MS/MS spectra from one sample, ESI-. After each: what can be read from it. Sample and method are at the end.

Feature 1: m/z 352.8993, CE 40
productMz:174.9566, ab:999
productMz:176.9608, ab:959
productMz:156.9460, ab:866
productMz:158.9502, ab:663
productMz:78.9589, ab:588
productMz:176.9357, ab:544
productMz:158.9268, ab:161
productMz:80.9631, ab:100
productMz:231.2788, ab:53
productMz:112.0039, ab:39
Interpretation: Reads as inorganic or metal-containing ion. Estimated probability 0.80. The spectrum may be mixed. tR 751 s.

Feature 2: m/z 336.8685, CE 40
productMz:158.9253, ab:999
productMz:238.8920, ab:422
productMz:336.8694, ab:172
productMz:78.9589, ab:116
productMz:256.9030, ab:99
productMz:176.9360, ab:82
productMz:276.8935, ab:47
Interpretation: Ion formula probably CH5ClO12P3-. Estimated probability 0.50. tR 751 s.
Assigned peaks: m/z 158.9253 CHClO5P- (H4O7P2 lost); m/z 176.9360 CH3ClO6P- (H2O6P2 lost); m/z 238.8920 CH2ClO8P2- (H3PO4 lost); m/z 256.9030 CH4ClO9P2- (HPO3 lost); m/z 336.8694 CH5ClO12P3- precursor

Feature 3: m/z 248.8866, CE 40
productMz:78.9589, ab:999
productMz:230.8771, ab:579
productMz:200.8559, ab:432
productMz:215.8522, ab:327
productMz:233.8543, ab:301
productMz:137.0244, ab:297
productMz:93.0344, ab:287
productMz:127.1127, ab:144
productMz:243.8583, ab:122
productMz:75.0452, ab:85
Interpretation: Reads as inorganic or metal-containing ion. Estimated probability 0.80. tR 751 s.

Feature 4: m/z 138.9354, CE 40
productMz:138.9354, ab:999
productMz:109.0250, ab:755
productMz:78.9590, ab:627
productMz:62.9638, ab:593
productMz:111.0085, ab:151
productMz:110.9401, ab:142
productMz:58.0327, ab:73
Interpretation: Precursor loses CO to 110.9401. tR 751 s.

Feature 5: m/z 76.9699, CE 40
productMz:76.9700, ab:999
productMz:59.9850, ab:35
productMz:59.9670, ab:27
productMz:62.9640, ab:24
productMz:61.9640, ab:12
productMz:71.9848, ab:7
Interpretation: Reads as inorganic or metal-containing ion. Estimated probability 0.80. tR 752 s.

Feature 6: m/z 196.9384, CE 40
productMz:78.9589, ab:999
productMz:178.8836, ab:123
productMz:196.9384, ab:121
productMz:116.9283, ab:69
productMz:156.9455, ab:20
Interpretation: Likely Medronic acid, O=P(O)(O)CP(=O)(O)O (CH6O6P2, [M+Na-2H]-). Class: Organic phosphonic acids and derivatives. This ion alone may not settle the call. Estimated probability 0.76. The spectrum may be mixed. tR 753 s.
Assigned peaks: m/z 78.9589 O3P- metaphosphate; m/z 196.9384 CH4NaO6P2- precursor

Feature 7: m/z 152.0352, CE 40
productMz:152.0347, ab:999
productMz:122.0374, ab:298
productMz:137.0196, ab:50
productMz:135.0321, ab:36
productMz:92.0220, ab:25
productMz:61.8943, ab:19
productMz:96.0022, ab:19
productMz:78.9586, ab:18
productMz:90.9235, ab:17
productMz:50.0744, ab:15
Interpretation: Ion formula C7H6NO3-; adduct and structure open. This scan alone may not settle the call. tR 753 s.

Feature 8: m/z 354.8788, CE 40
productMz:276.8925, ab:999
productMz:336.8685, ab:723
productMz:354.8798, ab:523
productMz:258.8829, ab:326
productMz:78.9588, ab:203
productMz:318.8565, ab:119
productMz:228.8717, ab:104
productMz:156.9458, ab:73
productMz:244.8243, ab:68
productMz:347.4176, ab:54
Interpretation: Reads as inorganic or metal-containing ion. Estimated probability 0.80. tR 753 s.

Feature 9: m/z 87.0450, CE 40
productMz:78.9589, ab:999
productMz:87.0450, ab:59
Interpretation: Ion formula probably C4H7O2-. Much of the strong signal is not assigned to this ion. The spectrum may be mixed. tR 754 s.

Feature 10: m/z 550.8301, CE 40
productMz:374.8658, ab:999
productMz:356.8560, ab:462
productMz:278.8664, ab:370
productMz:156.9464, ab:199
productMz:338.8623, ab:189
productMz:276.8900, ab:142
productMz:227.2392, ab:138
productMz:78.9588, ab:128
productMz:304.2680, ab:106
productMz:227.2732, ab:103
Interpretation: Reads as inorganic or metal-containing ion. Estimated probability 0.80. tR 755 s.

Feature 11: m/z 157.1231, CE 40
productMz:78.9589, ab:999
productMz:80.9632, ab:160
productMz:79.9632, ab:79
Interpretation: Ion formula probably C9H17O2-. Much of the strong signal is not assigned to this ion. The spectrum may be mixed. tR 755 s.

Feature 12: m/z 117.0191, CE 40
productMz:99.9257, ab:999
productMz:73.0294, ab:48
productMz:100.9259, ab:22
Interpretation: Ion formula C4H5O4-; adduct and structure open. The spectrum may be mixed. tR 755 s.

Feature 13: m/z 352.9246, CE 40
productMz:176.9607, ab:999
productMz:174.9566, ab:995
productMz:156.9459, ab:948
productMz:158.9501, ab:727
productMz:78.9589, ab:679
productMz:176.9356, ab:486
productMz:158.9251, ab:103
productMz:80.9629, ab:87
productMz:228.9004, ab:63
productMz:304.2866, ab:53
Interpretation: Reads as inorganic or metal-containing ion. Estimated probability 0.80. tR 756 s.

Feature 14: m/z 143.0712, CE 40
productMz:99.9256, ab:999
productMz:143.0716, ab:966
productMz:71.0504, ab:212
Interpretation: Ion formula C7H11O3-; adduct and structure open. This scan alone may not settle the call. The spectrum may be mixed. tR 756 s.

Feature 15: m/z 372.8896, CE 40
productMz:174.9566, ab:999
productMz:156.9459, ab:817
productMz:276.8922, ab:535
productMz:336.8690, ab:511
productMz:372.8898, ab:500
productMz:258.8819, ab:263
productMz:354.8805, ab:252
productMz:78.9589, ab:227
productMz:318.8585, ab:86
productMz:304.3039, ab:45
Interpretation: Reads as inorganic or metal-containing ion. Estimated probability 0.80. tR 757 s.

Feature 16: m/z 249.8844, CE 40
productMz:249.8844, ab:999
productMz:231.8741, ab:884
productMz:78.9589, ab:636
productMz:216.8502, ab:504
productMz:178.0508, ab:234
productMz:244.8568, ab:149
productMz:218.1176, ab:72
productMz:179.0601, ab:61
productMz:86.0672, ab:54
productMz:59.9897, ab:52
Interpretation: Reads as inorganic or metal-containing ion. Estimated probability 0.80. tR 757 s.

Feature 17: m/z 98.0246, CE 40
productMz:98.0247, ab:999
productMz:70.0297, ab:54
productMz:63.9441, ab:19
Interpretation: Ion formula C4H4NO2-; adduct and structure open. This scan alone may not settle the call. Estimated probability 0.98. tR 758 s.
Assigned peaks: m/z 70.0297 C3H4NO- (CO lost); m/z 98.0247 C4H4NO2- precursor

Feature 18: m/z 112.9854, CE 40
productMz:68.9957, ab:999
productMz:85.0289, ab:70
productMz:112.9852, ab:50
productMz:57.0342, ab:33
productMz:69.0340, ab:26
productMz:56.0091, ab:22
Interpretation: Tentatively Trifluoroacetic acid, O=C(O)C(F)(F)F or a related isomer (C2HF3O2, [M-H]-). Class: Carboxylic acids and derivatives. Estimated probability 0.52. The spectrum may be mixed. tR 759 s.
Assigned peaks: m/z 68.9957 CF3- (CO2 lost); m/z 112.9852 C2F3O2- precursor
Candidates for C2HF3O2 [M-H]-, with the chance of each: Trifluoroacetic acid, O=C(O)C(F)(F)F, p=0.49; other, p=0.51

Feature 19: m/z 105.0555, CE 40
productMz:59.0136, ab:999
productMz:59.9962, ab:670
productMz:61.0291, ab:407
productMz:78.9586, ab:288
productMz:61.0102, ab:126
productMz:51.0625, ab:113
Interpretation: Tentatively Diethylene glycol, OCCOCCO or a related isomer (C4H10O3, [M-H]-). Class: Organooxygen compounds. Estimated probability 0.51. tR 761 s.
Assigned peaks: m/z 59.0136 C2H3O2- (C2H6O lost); m/z 61.0291 C2H5O2- (C2H4O lost)
Candidates for C4H10O3 [M-H]-, with the chance of each: Diethylene glycol, OCCOCCO, p=0.49; other, p=0.51

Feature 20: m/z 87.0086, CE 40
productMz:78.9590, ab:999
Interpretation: Ion formula probably C3H3O3-. May be an in-source fragment. Much of the strong signal is not assigned to this ion. The spectrum may be mixed. tR 762 s.

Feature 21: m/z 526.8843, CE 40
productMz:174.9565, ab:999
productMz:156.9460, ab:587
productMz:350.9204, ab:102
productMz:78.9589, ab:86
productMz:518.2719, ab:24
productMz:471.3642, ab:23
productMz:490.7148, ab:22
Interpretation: Reads as inorganic or metal-containing ion. Estimated probability 0.80. tR 762 s.

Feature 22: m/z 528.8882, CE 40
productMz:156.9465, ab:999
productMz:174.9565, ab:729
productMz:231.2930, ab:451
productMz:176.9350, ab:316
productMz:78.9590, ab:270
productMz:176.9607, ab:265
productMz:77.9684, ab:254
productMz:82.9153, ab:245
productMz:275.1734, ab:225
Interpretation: Reads as inorganic or metal-containing ion. Estimated probability 0.80. tR 762 s.

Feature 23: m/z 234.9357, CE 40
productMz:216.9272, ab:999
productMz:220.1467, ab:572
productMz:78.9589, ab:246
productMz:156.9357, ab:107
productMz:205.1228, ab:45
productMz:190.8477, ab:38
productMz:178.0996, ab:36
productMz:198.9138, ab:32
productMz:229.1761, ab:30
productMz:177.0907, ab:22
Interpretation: Reads as inorganic or metal-containing ion. Estimated probability 0.80. The spectrum may be mixed. tR 763 s.

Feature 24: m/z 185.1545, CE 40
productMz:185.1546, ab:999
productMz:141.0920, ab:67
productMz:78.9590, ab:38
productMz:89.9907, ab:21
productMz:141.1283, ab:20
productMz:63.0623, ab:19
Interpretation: Ion C11H21O2-, likely [M-H]- of C11H22O2; structure open. Estimated probability 0.83. tR 763 s.
Assigned peaks: m/z 141.0920 C8H13O2- (C3H8 lost); m/z 141.1283 C9H17O- (C2H4O lost); m/z 185.1546 C11H21O2- precursor
Candidates for C11H22O2 [M-H]-, with the chance of each: 2-butyl-4-methylhexanoic acid, CCCCC(CC(C)CC)C(=O)O, p=0.06; CCC(C)CC(C)CC(C)C(=O)O, p=0.05; CCC(CCCC(C)C)CC(=O)O (in silico), p=0.04; 2-ethyl-3-propylhexanoic acid, CCCC(CCC)C(CC)C(=O)O, p=0.04; other, p=0.81

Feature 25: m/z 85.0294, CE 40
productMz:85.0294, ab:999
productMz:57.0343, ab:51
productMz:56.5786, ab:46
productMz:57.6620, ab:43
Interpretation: Ion formula C4H5O2-; adduct and structure open. This scan alone may not settle the call. tR 764 s.

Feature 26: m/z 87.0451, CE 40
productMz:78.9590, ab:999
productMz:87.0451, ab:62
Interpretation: Ion formula probably C4H7O2-. Much of the strong signal is not assigned to this ion. The spectrum may be mixed. tR 764 s.

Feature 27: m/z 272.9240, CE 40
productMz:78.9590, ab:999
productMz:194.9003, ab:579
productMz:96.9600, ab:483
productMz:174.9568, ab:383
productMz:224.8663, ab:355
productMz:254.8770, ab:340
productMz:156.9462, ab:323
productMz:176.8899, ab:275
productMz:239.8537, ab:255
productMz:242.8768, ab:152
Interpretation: Reads as inorganic or metal-containing ion. Estimated probability 0.80. The spectrum may be mixed. tR 765 s.

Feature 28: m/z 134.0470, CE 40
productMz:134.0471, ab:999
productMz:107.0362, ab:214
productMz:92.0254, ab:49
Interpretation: Ion formula C5H4N5-; adduct and structure open. Estimated probability 1.00. tR 765 s.
Assigned peaks: m/z 92.0254 C4H2N3- (CH2N2 lost); m/z 107.0362 C4H3N4- (HCN lost); m/z 134.0471 C5H4N5- precursor

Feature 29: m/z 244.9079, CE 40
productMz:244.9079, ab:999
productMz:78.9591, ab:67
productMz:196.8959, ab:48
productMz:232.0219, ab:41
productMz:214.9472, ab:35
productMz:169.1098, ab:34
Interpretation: Ion formula probably C8Cl3N2O-. tR 767 s.

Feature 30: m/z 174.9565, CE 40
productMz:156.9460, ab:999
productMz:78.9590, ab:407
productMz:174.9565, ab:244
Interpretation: Likely Medronic acid, O=P(O)(O)CP(=O)(O)O (CH6O6P2, [M-H]-). Class: Organic phosphonic acids and derivatives. Estimated probability 0.81. tR 769 s.
Assigned peaks: m/z 78.9590 O3P- metaphosphate; m/z 156.9460 CH3O5P2- (H2O lost); m/z 174.9565 CH5O6P2- precursor
Candidates for CH6O6P2 [M-H]-, with the chance of each: Medronic acid, O=P(O)(O)CP(=O)(O)O, p=0.81; other, p=0.19

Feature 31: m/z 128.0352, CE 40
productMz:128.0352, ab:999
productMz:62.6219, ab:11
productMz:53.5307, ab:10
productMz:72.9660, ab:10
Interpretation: Ion formula C5H6NO3-; adduct and structure open. This scan alone may not settle the call. tR 769 s.

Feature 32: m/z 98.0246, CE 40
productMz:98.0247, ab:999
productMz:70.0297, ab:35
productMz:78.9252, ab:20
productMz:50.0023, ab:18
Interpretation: Ion formula C4H4NO2-; adduct and structure open. tR 769 s.

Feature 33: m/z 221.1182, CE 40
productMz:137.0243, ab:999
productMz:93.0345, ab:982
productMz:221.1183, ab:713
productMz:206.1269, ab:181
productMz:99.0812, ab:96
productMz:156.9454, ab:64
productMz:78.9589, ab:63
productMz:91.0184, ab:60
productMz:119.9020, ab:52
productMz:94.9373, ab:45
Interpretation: Tentatively Hexyl salicylate, CCCCCCOC(=O)c1ccccc1O or a related isomer (C13H18O3, [M-H]-). Class: Benzene and substituted derivatives. Estimated probability 0.51. tR 770 s.
Assigned peaks: m/z 93.0345 C6H5O- (C7H12O2 lost); m/z 99.0812 C6H11O- (C7H6O2 lost); m/z 137.0243 C7H5O3- (C6H12 lost); m/z 221.1183 C13H17O3- precursor
Candidates for C13H18O3 [M-H]-, with the chance of each: Hexyl salicylate, CCCCCCOC(=O)c1ccccc1O, p=0.39; other, p=0.61

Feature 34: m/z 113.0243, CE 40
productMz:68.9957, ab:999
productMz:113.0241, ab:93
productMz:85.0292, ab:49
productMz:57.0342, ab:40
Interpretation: Ion C5H5O3-, likely [M-H]- of C5H6O3; structure open. Much of the strong signal is not assigned to this ion. The spectrum may be mixed. tR 770 s.

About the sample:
Instrument: Thermo Q Exactive HF-X Orbitrap
Preparation in this study: Tissue (10 mg) extracted in 80% methanol with heavy-labelled internal standards; HILIC ZIC-pHILIC pH 9; Q Exactive HF-X, positive/negative polarity switching, full MS; pooled QC injected regularly.
Study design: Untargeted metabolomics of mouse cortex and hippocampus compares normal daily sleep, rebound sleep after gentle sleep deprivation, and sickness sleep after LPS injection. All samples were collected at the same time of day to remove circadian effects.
Method: data-dependent MS/MS, negative mode
Run type: pooled QC
Run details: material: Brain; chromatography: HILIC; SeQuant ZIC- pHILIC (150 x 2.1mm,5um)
Dataset: Balancing brain metabolic states during sickness and recovery sleep
Accession: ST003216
